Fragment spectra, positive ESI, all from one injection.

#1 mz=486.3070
84.081 999 C5H10N+
70.065 518 C4H8N+
86.097 491 C5H12N+
129.102 245
217.134 183 C13H17N2O+
245.129 165 C14H17N2O2+
72.081 163 C4H10N+
120.081 153 C8H10N+
84.045 73 C4H6NO+
110.071 69 C5H8N3+
231.149 65 C14H19N2O+
197.165 55 C11H21N2O+
469.281 50 C26H37N4O4+ loss of NH3
130.050 48 C5H8NO3+
199.181 45 C11H23N2O+
214.191 42 C11H24N3O+
159.092 39
458.313 38
Which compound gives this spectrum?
Ion C26H40N5O4+, likely [M+H]+ of C26H39N5O4; structure open. Likely class: Carboxylic acids and derivatives. (p = 0.80). RT 181 s.
Ranked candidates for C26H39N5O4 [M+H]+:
- CC(C)CC1NC(=O)C(CCCCN)NC(=O)C(Cc2ccccc2)NC(=O)C2CCCN2C1=O (in silico), p=0.08
- CCC(C)C1NC(=O)C(CCCCN)NC(=O)C(Cc2ccccc2)NC(=O)C2CCCN2C1=O (in silico), p=0.06
- not listed, p=0.86

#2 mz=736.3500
72.081 999 C4H10N+
329.146 665
86.097 575 C5H12N+
70.066 493 C4H8N+
120.081 382 C8H10N+
214.119 218 C9H16N3O3+
110.071 149 C5H8N3+
230.077 147 C8H12N3O5+
159.092 101 C10H11N2+
414.237 100
201.124 98 C9H17N2O3+
84.081 96 C5H10N+
84.045 95 C4H6NO+
136.076 93 C8H10NO+
295.128 92
101.071 87 C4H9N2O+
129.103 77
197.092 68 C9H13N2O3+
What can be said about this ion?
Ion C33H50N7O12+, likely [M+H]+ of C33H49N7O12; structure open. (p = 0.71). RT 183 s.
Ranked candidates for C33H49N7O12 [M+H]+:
- CCC(C)C(NC(=O)C(CC(=O)O)NC(=O)C(CC(N)=O)NC(=O)C(N)C(C)C)C(=O)NC(Cc1ccccc1)C(=O)NC(CCC(=O)O)C(=O)O (in silico), p=0.10
- not listed, p=0.90

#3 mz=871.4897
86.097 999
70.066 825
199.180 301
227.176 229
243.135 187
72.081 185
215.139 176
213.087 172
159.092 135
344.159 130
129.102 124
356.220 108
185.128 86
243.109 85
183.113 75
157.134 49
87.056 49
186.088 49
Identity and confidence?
Fragments with one fitting formula: 159.092 C10H11N2+, 86.097 C5H12N+, 72.081 C4H10N+, 70.066 C4H8N+. RT 183 s.

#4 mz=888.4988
86.097 999 C5H12N+
72.081 973 C4H10N+
159.092 856 C10H11N2+
70.065 721 C4H8N+
204.135 416 C8H18N3O3+
129.102 395
84.081 336 C5H10N+
130.087 229 C6H12NO2+
143.082 221 C6H11N2O2+
211.144 207 C11H19N2O2+
390.216 195
269.125 127
130.065 124 C9H8N+
197.129 119 C10H17N2O2+
141.102 111 C7H13N2O+
258.145 102 C11H20N3O4+
227.103 93 C10H15N2O4+
183.149 89 C10H19N2O+
What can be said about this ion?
Tentative composition C41H66N11O11+. (p = 0.65). RT 184 s.

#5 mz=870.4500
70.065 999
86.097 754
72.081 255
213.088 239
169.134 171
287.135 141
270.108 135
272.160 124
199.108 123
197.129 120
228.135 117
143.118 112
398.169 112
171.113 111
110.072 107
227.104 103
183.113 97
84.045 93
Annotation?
Fragments with one fitting formula: 171.113 C8H15N2O2+, 143.118 C7H15N2O+, 110.072 C5H8N3+, 86.097 C5H12N+, 84.045 C4H6NO+, 72.081 C4H10N+, 70.065 C4H8N+. RT 186 s.

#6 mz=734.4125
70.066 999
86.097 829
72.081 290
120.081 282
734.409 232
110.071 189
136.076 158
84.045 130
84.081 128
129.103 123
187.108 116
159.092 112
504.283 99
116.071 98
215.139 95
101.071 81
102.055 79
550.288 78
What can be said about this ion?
Fragments with one fitting formula: 159.092 C10H11N2+, 136.076 C8H10NO+, 120.081 C8H10N+, 116.071 C5H10NO2+, 110.071 C5H8N3+, 102.055 C4H8NO2+, 101.071 C4H9N2O+, 86.097 C5H12N+, 84.081 C5H10N+, 84.045 C4H6NO+, 72.081 C4H10N+, 70.066 C4H8N+. RT 187 s.

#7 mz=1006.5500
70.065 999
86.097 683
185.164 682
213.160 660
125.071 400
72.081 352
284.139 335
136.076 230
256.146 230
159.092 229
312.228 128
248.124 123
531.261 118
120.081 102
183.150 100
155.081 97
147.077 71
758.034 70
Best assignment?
Fragments with one fitting formula: 159.092 C10H11N2+, 136.076 C8H10NO+, 125.071 C6H9N2O+, 120.081 C8H10N+, 86.097 C5H12N+, 72.081 C4H10N+, 70.065 C4H8N+. RT 218 s.

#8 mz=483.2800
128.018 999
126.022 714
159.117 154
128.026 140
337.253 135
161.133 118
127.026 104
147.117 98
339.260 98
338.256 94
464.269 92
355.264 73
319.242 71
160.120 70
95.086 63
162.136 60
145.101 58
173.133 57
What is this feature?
Fragments with one fitting formula: 173.133 C13H17+, 161.133 C12H17+, 159.117 C12H15+, 147.117 C11H15+, 145.101 C11H13+, 95.086 C7H11+. RT 218 s.

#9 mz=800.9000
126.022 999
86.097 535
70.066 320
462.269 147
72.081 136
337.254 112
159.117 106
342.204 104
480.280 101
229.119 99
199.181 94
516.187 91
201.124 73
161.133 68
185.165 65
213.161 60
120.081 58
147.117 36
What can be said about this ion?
Fragments with one fitting formula: 161.133 C12H17+, 159.117 C12H15+, 120.081 C8H10N+, 86.097 C5H12N+, 72.081 C4H10N+, 70.066 C4H8N+. RT 223 s.

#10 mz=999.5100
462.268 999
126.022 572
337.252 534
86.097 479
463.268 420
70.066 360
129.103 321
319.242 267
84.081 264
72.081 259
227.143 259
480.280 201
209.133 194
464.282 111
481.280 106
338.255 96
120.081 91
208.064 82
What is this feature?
Fragments with one fitting formula: 120.081 C8H10N+, 86.097 C5H12N+, 84.081 C5H10N+, 72.081 C4H10N+, 70.066 C4H8N+. RT 256 s.

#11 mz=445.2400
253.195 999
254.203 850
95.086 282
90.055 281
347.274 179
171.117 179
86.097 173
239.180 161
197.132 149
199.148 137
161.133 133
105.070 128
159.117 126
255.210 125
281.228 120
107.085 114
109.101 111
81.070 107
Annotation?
Fragments with one fitting formula: 171.117 C13H15+, 161.133 C12H17+, 159.117 C12H15+, 109.101 C8H13+, 107.085 C8H11+, 105.070 C8H9+, 95.086 C7H11+, 90.055 C3H8NO2+, 86.097 C5H12N+, 81.070 C6H9+. RT 267 s.

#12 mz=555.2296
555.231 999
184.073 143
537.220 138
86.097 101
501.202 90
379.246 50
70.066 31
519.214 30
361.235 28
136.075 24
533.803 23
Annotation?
Losses from the precursor: H2O to 537.220. Fragments with one fitting formula: 86.097 C5H12N+, 70.066 C4H8N+. RT 270 s.

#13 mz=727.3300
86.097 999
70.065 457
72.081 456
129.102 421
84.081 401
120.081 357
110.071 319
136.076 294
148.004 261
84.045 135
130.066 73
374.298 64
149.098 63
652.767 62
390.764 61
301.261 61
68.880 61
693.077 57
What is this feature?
Fragments with one fitting formula: 136.076 C8H10NO+, 130.066 C9H8N+, 120.081 C8H10N+, 110.071 C5H8N3+, 86.097 C5H12N+, 84.081 C5H10N+, 84.045 C4H6NO+, 72.081 C4H10N+, 70.065 C4H8N+. RT 286 s.

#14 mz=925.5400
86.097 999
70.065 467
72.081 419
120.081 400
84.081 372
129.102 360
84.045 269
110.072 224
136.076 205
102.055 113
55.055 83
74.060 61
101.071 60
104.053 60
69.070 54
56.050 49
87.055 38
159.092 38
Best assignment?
Fragments with one fitting formula: 136.076 C8H10NO+, 120.081 C8H10N+, 110.072 C5H8N3+, 102.055 C4H8NO2+, 101.071 C4H9N2O+, 86.097 C5H12N+, 84.081 C5H10N+, 84.045 C4H6NO+, 74.060 C3H8NO+, 72.081 C4H10N+, 70.065 C4H8N+, 69.070 C5H9+, 55.055 C4H7+. RT 289 s.

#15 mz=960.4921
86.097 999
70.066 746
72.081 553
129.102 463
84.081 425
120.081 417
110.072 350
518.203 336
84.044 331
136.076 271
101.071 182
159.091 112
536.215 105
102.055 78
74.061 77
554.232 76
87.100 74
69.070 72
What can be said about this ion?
Fragments with one fitting formula: 159.091 C10H11N2+, 136.076 C8H10NO+, 120.081 C8H10N+, 110.072 C5H8N3+, 102.055 C4H8NO2+, 101.071 C4H9N2O+, 86.097 C5H12N+, 84.081 C5H10N+, 84.044 C4H6NO+, 74.061 C3H8NO+, 72.081 C4H10N+, 70.066 C4H8N+, 69.070 C5H9+. RT 292 s.

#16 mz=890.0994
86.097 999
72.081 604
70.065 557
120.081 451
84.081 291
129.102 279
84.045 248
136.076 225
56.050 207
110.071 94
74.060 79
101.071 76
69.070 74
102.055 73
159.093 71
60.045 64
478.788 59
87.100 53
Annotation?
Fragments with one fitting formula: 136.076 C8H10NO+, 120.081 C8H10N+, 110.071 C5H8N3+, 102.055 C4H8NO2+, 101.071 C4H9N2O+, 86.097 C5H12N+, 84.081 C5H10N+, 84.045 C4H6NO+, 74.060 C3H8NO+, 72.081 C4H10N+, 70.065 C4H8N+, 69.070 C5H9+, 60.045 C2H6NO+, 56.050 C3H6N+. RT 315 s.

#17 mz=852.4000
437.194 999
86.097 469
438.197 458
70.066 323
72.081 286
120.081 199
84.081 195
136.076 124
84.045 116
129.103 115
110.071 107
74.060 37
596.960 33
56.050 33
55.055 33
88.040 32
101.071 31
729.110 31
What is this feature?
Fragments with one fitting formula: 136.076 C8H10NO+, 120.081 C8H10N+, 110.071 C5H8N3+, 86.097 C5H12N+, 84.081 C5H10N+, 84.045 C4H6NO+, 72.081 C4H10N+, 70.066 C4H8N+. RT 331 s.

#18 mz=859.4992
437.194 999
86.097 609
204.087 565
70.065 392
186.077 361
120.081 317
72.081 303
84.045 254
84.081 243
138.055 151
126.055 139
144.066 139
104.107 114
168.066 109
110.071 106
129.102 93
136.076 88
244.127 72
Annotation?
Fragments with one fitting formula: 168.066 C8H10NO3+, 144.066 C6H10NO3+, 138.055 C7H8NO2+, 136.076 C8H10NO+, 126.055 C6H8NO2+, 120.081 C8H10N+, 110.071 C5H8N3+, 104.107 C5H14NO+, 86.097 C5H12N+, 84.081 C5H10N+, 84.045 C4H6NO+, 72.081 C4H10N+, 70.065 C4H8N+. RT 341 s.

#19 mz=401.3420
97.065 999 C6H9O+
109.065 917 C7H9O+
401.342 400 precursor
85.029 321 C4H5O2+
86.032 120
383.332 96 C27H43O+ loss of H2O
81.070 91 C6H9+
69.070 86 C5H9+
53.014 76
123.081 75 C8H11O+
60.918 75
109.135 73
95.086 70 C7H11+
Identity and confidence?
Ion C27H45O2+, likely [M+H]+ of C27H44O2; structure open. Likely class: Steroids and steroid derivatives. (p = 0.90). RT 366 s.
Ranked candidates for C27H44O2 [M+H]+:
- CC(C)CC(O)CC(C)C1CCC2C3CCC4=CC(=O)CCC4(C)C3CCC12C, p=0.26
- 3-oxocholest-4-en-26-ol, CC(CO)CCCC(C)C1CCC2C3CCC4=CC(=O)CCC4(C)C3CCC12C, p=0.08
- 25-Hydroxycholest-4-en-3-one, CC(CCCC(C)(C)O)C1CCC2C3CCC4=CC(=O)CCC4(C)C3CCC12C, p=0.06
- CC(C)CCC(O)C(C)C1CCC2C3CCC4=CC(=O)CCC4(C)C3CCC12C, p=0.05
- CC(C)C(O)CCC(C)C1CCC2C3CCC4=CC(=O)CCC4(C)C3CCC12C (in silico), p=0.03
- not listed, p=0.52

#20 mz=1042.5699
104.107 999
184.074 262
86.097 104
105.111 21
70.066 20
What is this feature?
Fragments with one fitting formula: 104.107 C5H14NO+, 86.097 C5H12N+. RT 379 s.

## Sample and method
Species: Mus musculus
Instrument: Q Exactive
Extract: methanol-water (1:1)
Method: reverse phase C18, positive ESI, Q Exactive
Material: jejunum
Study: ABX 3D Mouse Plates 1-16
